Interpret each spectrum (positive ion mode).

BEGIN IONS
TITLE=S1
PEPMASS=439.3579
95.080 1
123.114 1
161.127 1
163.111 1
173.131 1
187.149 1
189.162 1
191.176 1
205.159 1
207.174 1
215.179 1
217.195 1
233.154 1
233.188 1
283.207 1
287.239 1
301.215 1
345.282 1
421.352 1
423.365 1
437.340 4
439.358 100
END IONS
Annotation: Best ion formula, uncertain: C30H47O2+. Observed at 5.9 min.

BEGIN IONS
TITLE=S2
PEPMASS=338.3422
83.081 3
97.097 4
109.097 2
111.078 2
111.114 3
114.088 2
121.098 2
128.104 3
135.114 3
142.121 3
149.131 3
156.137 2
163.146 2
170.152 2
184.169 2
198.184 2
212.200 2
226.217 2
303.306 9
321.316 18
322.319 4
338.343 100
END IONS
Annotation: A weak lead: FA 22:1 amide, C22H43NO, [M+H]+. Observed at 5.9 min.
Assigned peaks: 142.121 C8H16NO+ loss of C14H28; 149.131 C11H17+ loss of C11H27NO; 156.137 C9H18NO+ loss of C13H26; 163.146 C12H19+ loss of C10H25NO; 170.152 C10H20NO+ loss of C12H24; 184.169 C11H22NO+ loss of C11H22; 198.184 C12H24NO+ loss of C10H20; 212.200 C13H26NO+ loss of C9H18; 226.217 C14H28NO+ loss of C8H16; 303.306 C22H39+ loss of H2O + NH3; 321.316 C22H41O+ loss of NH3; 338.343 C22H44NO+ (precursor)

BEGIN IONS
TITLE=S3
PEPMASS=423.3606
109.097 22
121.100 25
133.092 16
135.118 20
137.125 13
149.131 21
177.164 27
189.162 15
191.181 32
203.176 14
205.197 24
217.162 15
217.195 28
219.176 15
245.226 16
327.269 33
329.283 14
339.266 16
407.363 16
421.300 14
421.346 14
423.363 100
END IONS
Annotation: Best ion formula, uncertain: C30H47O+. Observed at 6.0 min.
Assigned peaks: 121.100 C9H13+; 135.118 C10H15+; 149.131 C11H17+; 177.164 C13H21+; 189.162 C14H21+; 217.195 C16H25+; 245.226 C18H29+ loss of C12H18O; 327.269 C23H35O+ loss of C7H12; 329.283 C23H37O+ loss of C7H10; 339.266 C24H35O+ loss of C6H12; 423.363 C30H47O+ (precursor)

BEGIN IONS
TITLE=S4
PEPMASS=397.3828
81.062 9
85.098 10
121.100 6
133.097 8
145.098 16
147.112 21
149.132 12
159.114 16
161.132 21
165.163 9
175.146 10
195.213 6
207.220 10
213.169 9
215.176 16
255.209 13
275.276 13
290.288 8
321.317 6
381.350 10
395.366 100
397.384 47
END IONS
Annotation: Best ion formula, uncertain: C29H49+. Observed at 6.0 min.

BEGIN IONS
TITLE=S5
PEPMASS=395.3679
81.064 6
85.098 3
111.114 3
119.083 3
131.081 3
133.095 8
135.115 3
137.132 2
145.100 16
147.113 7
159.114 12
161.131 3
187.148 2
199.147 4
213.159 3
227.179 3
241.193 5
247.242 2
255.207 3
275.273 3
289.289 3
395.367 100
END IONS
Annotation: Best ion formula, uncertain: C29H47+. Observed at 6.0 min.

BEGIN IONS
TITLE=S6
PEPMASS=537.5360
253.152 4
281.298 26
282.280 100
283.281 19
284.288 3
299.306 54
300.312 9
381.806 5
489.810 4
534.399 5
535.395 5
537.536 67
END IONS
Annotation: Tentatively N-[2-(hexadecanoylamino)ethyl]hexadecanamide, CCCCCCCCCCCCCCCC(=O)NCCNC(=O)CCCCCCCCCCCCCCC or a related isomer (C34H68N2O2, [M+H]+). Observed at 6.0 min.
Possible structures for C34H68N2O2 [M+H]+ (probability): N-[2-(hexadecanoylamino)ethyl]hexadecanamide, CCCCCCCCCCCCCCCC(=O)NCCNC(=O)CCCCCCCCCCCCCCC 0.61; other 0.39
Assigned peaks: 282.280 C18H36NO+; 299.306 C18H39N2O+; 537.536 C34H69N2O2+ (precursor)

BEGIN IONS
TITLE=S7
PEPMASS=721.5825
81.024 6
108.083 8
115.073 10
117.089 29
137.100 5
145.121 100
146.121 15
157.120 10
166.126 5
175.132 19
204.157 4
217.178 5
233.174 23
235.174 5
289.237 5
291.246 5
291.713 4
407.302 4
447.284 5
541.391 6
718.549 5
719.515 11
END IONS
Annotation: Best ion formula, uncertain: C40H81O10+. Observed at 6.0 min.
Assigned peaks: 115.073 C6H11O2+; 145.121 C8H17O2+; 175.132 C9H19O3+; 217.178 C12H25O3+; 233.174 C12H25O4+; 289.237 C16H33O4+; 407.302 C21H43O7+; 541.391 C27H57O10+ loss of C13H24

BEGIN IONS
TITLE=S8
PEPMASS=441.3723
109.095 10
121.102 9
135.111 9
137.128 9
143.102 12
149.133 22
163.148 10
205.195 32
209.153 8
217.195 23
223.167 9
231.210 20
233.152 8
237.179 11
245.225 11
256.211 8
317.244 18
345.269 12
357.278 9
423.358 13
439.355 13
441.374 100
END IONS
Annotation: C30H49O2+; most likely C30H48O2 as [M+H]+. No structure assigned. Observed at 6.1 min.
Possible structures for C30H48O2 [M+H]+ (probability): Roburic acid, C=C(C)C1CCC2(C)C(CC=C3C4C(C)C(C)CCC4(C)CCC32C)C1(C)CCC(=O)O 0.16; C=C(C)C1CCC2(C)C(CCC3=C4CC(C)(C)CCC4(C)CCC32C)C1(C)CCC(=O)O 0.06; other 0.78
Assigned peaks: 121.102 C9H13+; 149.133 C11H17+; 163.148 C12H19+; 205.195 C15H25+; 209.153 C13H21O2+; 217.195 C16H25+; 223.167 C14H23O2+; 231.210 C17H27+; 233.152 C15H21O2+; 245.225 C18H29+ loss of C12H20O2; 317.244 C21H33O2+ loss of C9H16; 357.278 C24H37O2+ loss of C6H12; 423.358 C30H47O+ loss of H2O; 441.374 C30H49O2+ (precursor)

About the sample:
Organism or sample type: Homo sapiens
Mass spectrometer: maXis
Clinical group: healthy
Material: skin
Title: DrugMetabolism
